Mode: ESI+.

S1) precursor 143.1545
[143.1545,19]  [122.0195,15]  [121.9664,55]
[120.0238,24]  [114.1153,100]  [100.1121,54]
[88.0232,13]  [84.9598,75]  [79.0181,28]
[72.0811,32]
Ion C8H19N2+, likely [M+H]+ of C8H18N2; structure open. Some main peaks are unassigned, so the spectrum may be mixed. RT = 248 s

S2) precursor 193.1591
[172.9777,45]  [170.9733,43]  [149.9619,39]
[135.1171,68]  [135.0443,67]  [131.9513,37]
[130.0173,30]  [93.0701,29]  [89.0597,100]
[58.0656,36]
Ion formula probably C13H21O+. Possibly formed in the source. Some main peaks are unassigned, so the spectrum may be mixed. RT = 249 s

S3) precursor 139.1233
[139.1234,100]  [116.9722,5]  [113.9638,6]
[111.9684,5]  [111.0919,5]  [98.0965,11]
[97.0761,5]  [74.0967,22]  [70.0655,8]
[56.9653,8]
Ion formula probably C8H15N2+. This spectrum alone may not be enough to confirm it. Confidence 0.73. RT = 251 s.
Peaks: 139.1234 C8H15N2+ (precursor); 111.0919 C6H11N2+ loss of C2H4; 98.0965 C6H12N+ loss of C2H3N; 97.0761 C5H9N2+ loss of C3H6; 74.0967 C4H12N+ loss of C4H3N; 70.0655 C4H8N+ loss of C4H7N

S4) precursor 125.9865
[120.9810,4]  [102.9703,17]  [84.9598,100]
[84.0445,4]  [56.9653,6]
Likely calcium adduct ion: CaC3H4NO2+. Confidence 0.65. RT = 251 s

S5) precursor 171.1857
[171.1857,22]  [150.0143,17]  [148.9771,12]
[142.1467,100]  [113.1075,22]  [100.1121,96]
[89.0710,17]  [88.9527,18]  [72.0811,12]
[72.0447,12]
Ion C10H23N2+, likely [M+H]+ of C10H22N2; structure open. Confidence 0.87. RT = 252 s.
Chance of each structure for C10H22N2 [M+H]+: N,N,N',N'-tetraethylethene-1,2-diamine, CCN(C=CN(CC)CC)CC, p=0.15; other, p=0.85
Peaks: 171.1857 C10H23N2+ (precursor); 113.1075 C6H13N2+ loss of C4H10; 100.1121 C6H14N+ loss of C4H9N; 72.0811 C4H10N+ loss of C6H13N

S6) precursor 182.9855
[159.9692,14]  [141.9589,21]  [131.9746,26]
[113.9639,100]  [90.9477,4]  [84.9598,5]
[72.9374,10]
Likely inorganic or metal-containing ion. Confidence 0.80. RT = 252 s

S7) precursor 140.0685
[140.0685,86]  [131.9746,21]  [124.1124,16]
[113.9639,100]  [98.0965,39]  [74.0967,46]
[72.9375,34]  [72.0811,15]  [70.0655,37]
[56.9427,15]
Low-mass fragments fit 72.0811 C4H10N+, 70.0655 C4H8N+. Formula: undetermined. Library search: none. RT = 253 s

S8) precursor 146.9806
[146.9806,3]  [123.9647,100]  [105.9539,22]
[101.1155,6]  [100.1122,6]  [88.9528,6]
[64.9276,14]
Likely inorganic or metal-containing ion. Confidence 0.80. RT = 255 s

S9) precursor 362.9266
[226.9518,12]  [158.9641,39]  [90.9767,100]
Likely inorganic or metal-containing ion. Confidence 0.80. RT = 259 s

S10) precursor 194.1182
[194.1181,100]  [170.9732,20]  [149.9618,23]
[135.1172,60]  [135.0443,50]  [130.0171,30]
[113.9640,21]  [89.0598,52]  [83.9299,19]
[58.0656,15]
Ion formula probably C11H16NO2+. A better scan would help confirm this. RT = 260 s

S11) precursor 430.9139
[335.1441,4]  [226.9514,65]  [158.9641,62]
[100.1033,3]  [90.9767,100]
Likely salt cluster ion: C6H6O12Na7+. Confidence 0.84. RT = 260 s

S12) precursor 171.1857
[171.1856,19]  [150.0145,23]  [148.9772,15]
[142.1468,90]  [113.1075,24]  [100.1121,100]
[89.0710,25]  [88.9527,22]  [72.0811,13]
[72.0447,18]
Ion C10H23N2+, likely [M+H]+ of C10H22N2; structure open. Confidence 0.83. RT = 263 s.
Peaks: 171.1856 C10H23N2+ (precursor); 113.1075 C6H13N2+ loss of C4H10; 100.1121 C6H14N+ loss of C4H9N; 72.0811 C4H10N+ loss of C6H13N

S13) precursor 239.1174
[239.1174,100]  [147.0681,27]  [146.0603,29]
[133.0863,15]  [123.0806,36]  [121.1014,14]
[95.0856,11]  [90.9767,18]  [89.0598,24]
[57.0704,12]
Ion formula probably C15H15N2O+. A better scan would help confirm this. Confidence 0.65. RT = 263 s.
Peaks: 239.1174 C15H15N2O+ (precursor); 147.0681 C9H9NO+•; 146.0603 C9H8NO+ loss of C6H7N; 123.0806 C8H11O+ loss of C7H4N2; 95.0856 C7H11+ loss of C8H4N2O; 57.0704 C4H9+ loss of C11H6N2O

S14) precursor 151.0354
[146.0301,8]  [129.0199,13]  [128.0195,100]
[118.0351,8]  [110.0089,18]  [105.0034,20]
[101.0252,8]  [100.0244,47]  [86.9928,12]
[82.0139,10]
Likely magnesium adduct ion: MgC5H7N2O2+. Confidence 0.79. RT = 263 s

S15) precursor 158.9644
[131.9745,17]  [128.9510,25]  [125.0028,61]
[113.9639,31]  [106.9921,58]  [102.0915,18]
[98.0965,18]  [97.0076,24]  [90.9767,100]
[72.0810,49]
Formula: undetermined. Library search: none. RT = 268 s

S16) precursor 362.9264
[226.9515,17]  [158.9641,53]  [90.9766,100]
Likely salt cluster ion: C5H5O10Na6+. Confidence 0.94. RT = 269 s

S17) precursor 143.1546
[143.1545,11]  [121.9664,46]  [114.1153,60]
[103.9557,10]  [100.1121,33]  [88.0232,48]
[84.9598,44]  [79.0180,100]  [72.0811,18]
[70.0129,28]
Ion C8H19N2+, likely [M+H]+ of C8H18N2; structure open. Some main peaks are unassigned, so the spectrum may be mixed. RT = 270 s

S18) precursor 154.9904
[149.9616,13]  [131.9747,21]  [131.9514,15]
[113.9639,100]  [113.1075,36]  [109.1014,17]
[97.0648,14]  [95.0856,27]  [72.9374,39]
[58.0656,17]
Likely iron adduct ion: FeC4H7N2O+. Confidence 0.94. RT = 270 s

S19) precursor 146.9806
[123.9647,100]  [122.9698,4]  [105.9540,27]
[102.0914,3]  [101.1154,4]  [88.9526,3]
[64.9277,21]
Likely inorganic or metal-containing ion. Confidence 0.80. RT = 270 s

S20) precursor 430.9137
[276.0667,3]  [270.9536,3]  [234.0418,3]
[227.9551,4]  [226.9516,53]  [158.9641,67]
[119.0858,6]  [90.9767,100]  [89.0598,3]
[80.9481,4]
Likely salt cluster ion: C6H6O12Na7+. Confidence 0.84. RT = 271 s

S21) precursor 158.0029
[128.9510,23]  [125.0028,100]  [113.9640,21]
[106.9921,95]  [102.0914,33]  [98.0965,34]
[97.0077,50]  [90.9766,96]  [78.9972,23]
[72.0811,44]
Formula: undetermined. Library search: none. RT = 271 s

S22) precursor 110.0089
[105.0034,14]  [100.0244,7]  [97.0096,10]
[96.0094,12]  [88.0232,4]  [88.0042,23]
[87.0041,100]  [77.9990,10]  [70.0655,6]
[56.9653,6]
Likely magnesium adduct ion: MgC3H4NO2+. Confidence 0.94. RT = 271 s

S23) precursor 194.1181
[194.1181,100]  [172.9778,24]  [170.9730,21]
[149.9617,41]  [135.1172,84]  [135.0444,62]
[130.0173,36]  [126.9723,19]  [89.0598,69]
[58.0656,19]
Ion formula probably C11H16NO2+. This spectrum alone may not be enough to confirm it. RT = 271 s

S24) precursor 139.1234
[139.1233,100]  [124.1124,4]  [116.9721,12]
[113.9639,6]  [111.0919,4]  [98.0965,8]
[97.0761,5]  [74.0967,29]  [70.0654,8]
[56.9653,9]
Ion formula probably C8H15N2+. This spectrum alone may not be enough to confirm it. Confidence 0.73. RT = 272 s.
Peaks: 139.1233 C8H15N2+ (precursor); 111.0919 C6H11N2+ loss of C2H4; 98.0965 C6H12N+ loss of C2H3N; 97.0761 C5H9N2+ loss of C3H6; 74.0967 C4H12N+ loss of C4H3N; 70.0654 C4H8N+ loss of C4H7N

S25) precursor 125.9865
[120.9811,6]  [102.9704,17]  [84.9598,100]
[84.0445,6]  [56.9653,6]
Likely calcium adduct ion: CaC3H4NO2+. Confidence 0.65. RT = 273 s

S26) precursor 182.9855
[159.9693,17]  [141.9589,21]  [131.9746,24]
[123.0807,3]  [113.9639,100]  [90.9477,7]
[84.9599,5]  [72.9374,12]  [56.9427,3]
Likely inorganic or metal-containing ion. Confidence 0.80. RT = 273 s

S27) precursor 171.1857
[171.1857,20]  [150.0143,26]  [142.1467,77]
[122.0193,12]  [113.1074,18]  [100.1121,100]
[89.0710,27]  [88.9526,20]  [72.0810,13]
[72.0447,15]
Ion C10H23N2+, likely [M+H]+ of C10H22N2; structure open. Confidence 0.83. RT = 273 s.
Peaks: 171.1857 C10H23N2+ (precursor); 113.1074 C6H13N2+ loss of C4H10; 100.1121 C6H14N+ loss of C4H9N; 72.0810 C4H10N+ loss of C6H13N

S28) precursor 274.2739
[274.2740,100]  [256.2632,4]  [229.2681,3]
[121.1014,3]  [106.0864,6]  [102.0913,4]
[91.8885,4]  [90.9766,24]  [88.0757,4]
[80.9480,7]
The ion is C16H36NO2+. RT = 274 s

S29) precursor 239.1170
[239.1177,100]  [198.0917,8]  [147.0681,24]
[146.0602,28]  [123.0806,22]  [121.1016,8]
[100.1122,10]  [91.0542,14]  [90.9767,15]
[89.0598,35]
Ion formula probably C15H15N2O+. This spectrum alone may not be enough to confirm it. Confidence 0.79. RT = 274 s.
Peaks: 239.1177 C15H15N2O+ (precursor); 198.0917 C13H12NO+ loss of C2H3N; 147.0681 C9H9NO+•; 146.0602 C9H8NO+ loss of C6H7N; 123.0806 C8H11O+ loss of C7H4N2; 91.0542 C7H7+ loss of C8H8N2O

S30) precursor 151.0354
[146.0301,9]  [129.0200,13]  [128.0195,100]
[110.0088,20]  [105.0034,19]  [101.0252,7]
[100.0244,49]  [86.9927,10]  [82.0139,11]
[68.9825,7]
Likely magnesium adduct ion: MgC5H7N2O2+. Confidence 0.79. RT = 274 s

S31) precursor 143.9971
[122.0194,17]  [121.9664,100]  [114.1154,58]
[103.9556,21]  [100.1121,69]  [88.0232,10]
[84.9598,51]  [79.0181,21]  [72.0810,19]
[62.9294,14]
Low-mass fragments fit 79.0181 C5H3O+. Formula: undetermined. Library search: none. RT = 274 s

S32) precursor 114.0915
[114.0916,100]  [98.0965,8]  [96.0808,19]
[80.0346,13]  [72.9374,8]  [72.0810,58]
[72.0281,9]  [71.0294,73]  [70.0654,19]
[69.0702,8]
Ion C6H12NO+, likely [M+H]+ of C6H11NO; structure open. RT = 276 s

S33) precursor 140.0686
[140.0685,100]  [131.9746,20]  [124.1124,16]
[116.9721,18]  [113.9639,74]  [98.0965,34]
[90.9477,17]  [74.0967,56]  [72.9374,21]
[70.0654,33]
Low-mass fragments fit 70.0654 C4H8N+. Formula: undetermined. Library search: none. RT = 279 s

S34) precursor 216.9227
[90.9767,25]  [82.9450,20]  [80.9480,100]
Likely salt cluster ion: C2O2ClF3Na3+. Confidence 0.97. RT = 280 s

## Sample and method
Run details: blank or medium control
